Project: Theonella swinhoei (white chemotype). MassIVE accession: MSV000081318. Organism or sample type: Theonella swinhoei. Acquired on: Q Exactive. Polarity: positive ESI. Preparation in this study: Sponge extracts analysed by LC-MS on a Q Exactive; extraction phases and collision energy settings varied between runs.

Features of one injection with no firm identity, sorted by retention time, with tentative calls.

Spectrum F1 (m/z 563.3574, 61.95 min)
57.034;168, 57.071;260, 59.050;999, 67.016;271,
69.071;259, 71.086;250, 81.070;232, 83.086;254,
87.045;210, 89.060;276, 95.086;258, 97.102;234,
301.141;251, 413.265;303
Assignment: Fragments with one fitting formula: 97.102 C7H13+, 95.086 C7H11+, 89.060 C4H9O2+, 87.045 C4H7O2+, 83.086 C6H11+, 81.070 C6H9+, 71.086 C5H11+, 69.071 C5H9+, 59.050 C3H7O+, 57.071 C4H9+, 57.034 C3H5O+. Possible markers: 89.060 (polyethylene glycol unit).

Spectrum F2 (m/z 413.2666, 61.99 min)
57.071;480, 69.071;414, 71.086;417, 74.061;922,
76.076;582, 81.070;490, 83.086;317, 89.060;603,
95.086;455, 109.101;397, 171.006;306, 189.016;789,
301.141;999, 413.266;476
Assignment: Fragments with one fitting formula: 109.101 C8H13+, 95.086 C7H11+, 89.060 C4H9O2+, 83.086 C6H11+, 81.070 C6H9+, 76.076 C3H10NO+, 74.061 C3H8NO+, 71.086 C5H11+, 69.071 C5H9+, 57.071 C4H9+. Possible markers: 89.060 (polyethylene glycol unit).

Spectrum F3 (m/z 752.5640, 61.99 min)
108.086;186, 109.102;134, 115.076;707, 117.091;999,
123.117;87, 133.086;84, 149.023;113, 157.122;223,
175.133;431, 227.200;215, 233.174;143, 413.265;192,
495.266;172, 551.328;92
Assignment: Fragments with one fitting formula: 123.117 C9H15+, 117.091 C6H13O2+, 115.076 C6H11O2+, 109.102 C8H13+.

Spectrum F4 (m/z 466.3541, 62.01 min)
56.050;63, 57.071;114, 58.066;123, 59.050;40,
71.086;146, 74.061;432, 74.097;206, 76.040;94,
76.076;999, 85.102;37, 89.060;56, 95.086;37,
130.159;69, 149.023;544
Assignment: Fragments with one fitting formula: 130.159 C8H20N+, 89.060 C4H9O2+, 76.076 C3H10NO+, 76.040 C2H6NO2+, 74.097 C4H12N+, 74.061 C3H8NO+, 71.086 C5H11+, 58.066 C3H8N+, 57.071 C4H9+, 56.050 C3H6N+.

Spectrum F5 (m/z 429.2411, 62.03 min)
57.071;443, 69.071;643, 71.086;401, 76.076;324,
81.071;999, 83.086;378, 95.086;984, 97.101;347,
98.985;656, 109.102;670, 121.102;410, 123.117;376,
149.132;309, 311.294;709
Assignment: Fragments with one fitting formula: 149.132 C11H17+, 123.117 C9H15+, 121.102 C9H13+, 109.102 C8H13+, 97.101 C7H13+, 95.086 C7H11+, 83.086 C6H11+, 81.071 C6H9+, 76.076 C3H10NO+, 71.086 C5H11+, 69.071 C5H9+, 57.071 C4H9+.

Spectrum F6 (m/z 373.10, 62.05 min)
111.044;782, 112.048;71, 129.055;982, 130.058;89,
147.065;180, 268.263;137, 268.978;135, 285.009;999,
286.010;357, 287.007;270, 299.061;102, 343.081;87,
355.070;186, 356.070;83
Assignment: Likely magnesium adduct ion: MgC18H18N2O4Na+. Estimated probability 0.52.

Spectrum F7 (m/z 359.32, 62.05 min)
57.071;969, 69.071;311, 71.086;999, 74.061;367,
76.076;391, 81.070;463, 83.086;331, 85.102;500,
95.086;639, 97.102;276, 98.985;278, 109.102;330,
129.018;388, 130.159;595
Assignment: Fragments with one fitting formula: 130.159 C8H20N+, 109.102 C8H13+, 97.102 C7H13+, 95.086 C7H11+, 85.102 C6H13+, 83.086 C6H11+, 81.070 C6H9+, 76.076 C3H10NO+, 74.061 C3H8NO+, 71.086 C5H11+, 69.071 C5H9+, 57.071 C4H9+.

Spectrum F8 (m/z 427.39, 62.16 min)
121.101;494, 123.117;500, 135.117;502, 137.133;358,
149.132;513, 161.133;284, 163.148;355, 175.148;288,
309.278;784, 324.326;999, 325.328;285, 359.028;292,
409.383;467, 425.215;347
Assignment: Fragments with one fitting formula: 161.133 C12H17+, 149.132 C11H17+, 137.133 C10H17+, 135.117 C10H15+, 123.117 C9H15+, 121.101 C9H13+.

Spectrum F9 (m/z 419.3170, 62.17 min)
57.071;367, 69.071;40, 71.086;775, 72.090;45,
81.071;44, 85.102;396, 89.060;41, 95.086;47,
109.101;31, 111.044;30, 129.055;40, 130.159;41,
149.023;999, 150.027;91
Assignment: Fragments with one fitting formula: 85.102 C6H13+, 71.086 C5H11+, 57.071 C4H9+.

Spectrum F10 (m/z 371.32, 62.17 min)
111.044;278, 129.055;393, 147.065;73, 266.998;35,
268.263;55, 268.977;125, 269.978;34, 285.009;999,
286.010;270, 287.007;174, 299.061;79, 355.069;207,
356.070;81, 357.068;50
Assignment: Reads as siloxane background ion. A better scan would help confirm this. Estimated probability 0.93.

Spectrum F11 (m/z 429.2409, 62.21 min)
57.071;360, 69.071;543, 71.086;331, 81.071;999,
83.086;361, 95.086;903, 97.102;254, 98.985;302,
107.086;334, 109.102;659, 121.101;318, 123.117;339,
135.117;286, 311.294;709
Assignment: Fragments with one fitting formula: 135.117 C10H15+, 123.117 C9H15+, 121.101 C9H13+, 109.102 C8H13+, 107.086 C8H11+, 97.102 C7H13+, 95.086 C7H11+, 83.086 C6H11+, 81.071 C6H9+, 71.086 C5H11+, 69.071 C5H9+, 57.071 C4H9+.

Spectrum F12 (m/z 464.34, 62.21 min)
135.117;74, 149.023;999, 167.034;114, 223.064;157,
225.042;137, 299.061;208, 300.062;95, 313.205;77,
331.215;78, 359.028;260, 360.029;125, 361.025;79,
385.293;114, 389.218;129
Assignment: Fragments with one fitting formula: 135.117 C10H15+.

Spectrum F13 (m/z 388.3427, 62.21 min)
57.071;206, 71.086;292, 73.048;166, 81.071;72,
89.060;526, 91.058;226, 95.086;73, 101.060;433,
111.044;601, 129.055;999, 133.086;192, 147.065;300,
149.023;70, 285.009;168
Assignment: Fragments with one fitting formula: 129.055 C6H9O3+, 111.044 C6H7O2+, 101.060 C5H9O2+, 95.086 C7H11+, 89.060 C4H9O2+, 81.071 C6H9+, 71.086 C5H11+, 57.071 C4H9+. Possible markers: 89.060 (polyethylene glycol unit).

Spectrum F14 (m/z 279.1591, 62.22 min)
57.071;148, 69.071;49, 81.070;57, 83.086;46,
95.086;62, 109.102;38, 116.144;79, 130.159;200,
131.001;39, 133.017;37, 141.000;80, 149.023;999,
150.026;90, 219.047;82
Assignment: Fragments with one fitting formula: 130.159 C8H20N+, 116.144 C7H18N+, 95.086 C7H11+, 81.070 C6H9+, 57.071 C4H9+.

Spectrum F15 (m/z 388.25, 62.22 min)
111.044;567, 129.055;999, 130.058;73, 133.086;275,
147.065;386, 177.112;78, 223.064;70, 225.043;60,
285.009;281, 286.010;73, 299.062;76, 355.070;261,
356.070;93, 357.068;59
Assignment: Fragments with one fitting formula: 129.055 C6H9O3+, 111.044 C6H7O2+.

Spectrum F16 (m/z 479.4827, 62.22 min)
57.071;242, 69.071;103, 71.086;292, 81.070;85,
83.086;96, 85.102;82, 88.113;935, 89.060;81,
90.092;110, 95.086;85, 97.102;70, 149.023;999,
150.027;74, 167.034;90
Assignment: Fragments with one fitting formula: 97.102 C7H13+, 95.086 C7H11+, 90.092 C4H12NO+, 89.060 C4H9O2+, 88.113 C5H14N+, 85.102 C6H13+, 83.086 C6H11+, 81.070 C6H9+, 71.086 C5H11+, 69.071 C5H9+, 57.071 C4H9+.

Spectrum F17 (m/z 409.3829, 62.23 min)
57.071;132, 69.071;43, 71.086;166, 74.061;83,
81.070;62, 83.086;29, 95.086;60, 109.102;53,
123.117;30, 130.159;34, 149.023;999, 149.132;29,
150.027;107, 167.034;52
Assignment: Fragments with one fitting formula: 109.102 C8H13+, 95.086 C7H11+, 81.070 C6H9+, 74.061 C3H8NO+, 71.086 C5H11+, 57.071 C4H9+.

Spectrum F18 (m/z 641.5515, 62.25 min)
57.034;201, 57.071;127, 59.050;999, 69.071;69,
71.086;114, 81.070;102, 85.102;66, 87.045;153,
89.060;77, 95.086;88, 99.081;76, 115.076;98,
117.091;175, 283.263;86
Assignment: Fragments with one fitting formula: 117.091 C6H13O2+, 115.076 C6H11O2+, 99.081 C6H11O+, 95.086 C7H11+, 89.060 C4H9O2+, 87.045 C4H7O2+, 85.102 C6H13+, 81.070 C6H9+, 71.086 C5H11+, 69.071 C5H9+, 59.050 C3H7O+, 57.071 C4H9+, 57.034 C3H5O+.

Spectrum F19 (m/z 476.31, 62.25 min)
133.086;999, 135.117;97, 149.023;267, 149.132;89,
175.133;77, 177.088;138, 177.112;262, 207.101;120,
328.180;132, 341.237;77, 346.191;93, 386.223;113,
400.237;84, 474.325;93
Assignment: Not annotated.

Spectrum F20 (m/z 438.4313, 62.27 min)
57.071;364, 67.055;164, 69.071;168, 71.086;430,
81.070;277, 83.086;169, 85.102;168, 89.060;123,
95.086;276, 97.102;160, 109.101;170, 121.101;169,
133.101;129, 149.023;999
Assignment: Fragments with one fitting formula: 133.101 C10H13+, 121.101 C9H13+, 109.101 C8H13+, 97.102 C7H13+, 95.086 C7H11+, 89.060 C4H9O2+, 85.102 C6H13+, 83.086 C6H11+, 81.070 C6H9+, 71.086 C5H11+, 69.071 C5H9+, 67.055 C5H7+, 57.071 C4H9+.

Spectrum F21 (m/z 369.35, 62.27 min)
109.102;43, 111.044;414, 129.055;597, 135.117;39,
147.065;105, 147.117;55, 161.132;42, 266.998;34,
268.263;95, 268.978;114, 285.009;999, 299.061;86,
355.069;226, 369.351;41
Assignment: Reads as siloxane background ion. Estimated probability 0.95.

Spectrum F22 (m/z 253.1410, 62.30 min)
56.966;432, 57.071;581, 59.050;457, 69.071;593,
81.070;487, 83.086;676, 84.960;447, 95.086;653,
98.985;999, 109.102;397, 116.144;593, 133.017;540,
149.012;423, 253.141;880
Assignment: Fragments with one fitting formula: 116.144 C7H18N+, 109.102 C8H13+, 95.086 C7H11+, 83.086 C6H11+, 81.070 C6H9+, 69.071 C5H9+, 59.050 C3H7O+, 57.071 C4H9+.

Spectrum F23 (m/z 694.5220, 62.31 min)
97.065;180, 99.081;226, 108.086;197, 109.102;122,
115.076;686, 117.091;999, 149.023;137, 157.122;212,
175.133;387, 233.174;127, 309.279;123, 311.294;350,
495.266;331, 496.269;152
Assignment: Fragments with one fitting formula: 117.091 C6H13O2+, 115.076 C6H11O2+, 109.102 C8H13+, 99.081 C6H11O+, 97.065 C6H9O+.

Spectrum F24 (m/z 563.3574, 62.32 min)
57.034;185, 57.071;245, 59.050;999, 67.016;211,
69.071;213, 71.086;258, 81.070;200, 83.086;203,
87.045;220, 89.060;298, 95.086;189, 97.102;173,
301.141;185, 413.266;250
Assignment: Fragments with one fitting formula: 97.102 C7H13+, 95.086 C7H11+, 89.060 C4H9O2+, 87.045 C4H7O2+, 83.086 C6H11+, 81.070 C6H9+, 71.086 C5H11+, 69.071 C5H9+, 59.050 C3H7O+, 57.071 C4H9+, 57.034 C3H5O+. Possible markers: 89.060 (polyethylene glycol unit).

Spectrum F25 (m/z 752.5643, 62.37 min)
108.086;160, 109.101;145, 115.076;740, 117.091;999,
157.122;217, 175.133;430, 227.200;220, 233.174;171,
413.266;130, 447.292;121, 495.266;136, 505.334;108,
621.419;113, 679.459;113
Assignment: Fragments with one fitting formula: 117.091 C6H13O2+, 115.076 C6H11O2+, 109.101 C8H13+.

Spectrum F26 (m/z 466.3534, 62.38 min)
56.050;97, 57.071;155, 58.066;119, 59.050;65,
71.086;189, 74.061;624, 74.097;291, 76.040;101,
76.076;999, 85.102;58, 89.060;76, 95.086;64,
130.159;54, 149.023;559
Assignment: Fragments with one fitting formula: 130.159 C8H20N+, 95.086 C7H11+, 89.060 C4H9O2+, 85.102 C6H13+, 76.076 C3H10NO+, 76.040 C2H6NO2+, 74.097 C4H12N+, 74.061 C3H8NO+, 71.086 C5H11+, 59.050 C3H7O+, 58.066 C3H8N+, 57.071 C4H9+.

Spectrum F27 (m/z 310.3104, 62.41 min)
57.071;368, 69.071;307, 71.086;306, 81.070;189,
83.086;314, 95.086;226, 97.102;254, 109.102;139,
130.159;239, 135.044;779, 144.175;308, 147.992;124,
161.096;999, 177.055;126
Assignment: Fragments with one fitting formula: 144.175 C9H22N+, 130.159 C8H20N+, 109.102 C8H13+, 97.102 C7H13+, 95.086 C7H11+, 83.086 C6H11+, 81.070 C6H9+, 71.086 C5H11+, 69.071 C5H9+, 57.071 C4H9+.

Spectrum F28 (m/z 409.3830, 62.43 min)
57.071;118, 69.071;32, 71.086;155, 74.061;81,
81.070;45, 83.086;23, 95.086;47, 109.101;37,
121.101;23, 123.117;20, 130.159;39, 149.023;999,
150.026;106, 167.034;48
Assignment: Fragments with one fitting formula: 74.061 C3H8NO+, 71.086 C5H11+, 57.071 C4H9+.

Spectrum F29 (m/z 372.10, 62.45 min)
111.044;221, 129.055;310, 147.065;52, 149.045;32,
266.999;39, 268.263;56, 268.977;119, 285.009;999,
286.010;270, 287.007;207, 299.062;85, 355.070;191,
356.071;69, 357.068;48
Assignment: Fragments with one fitting formula: 129.055 C6H9O3+, 111.044 C6H7O2+.
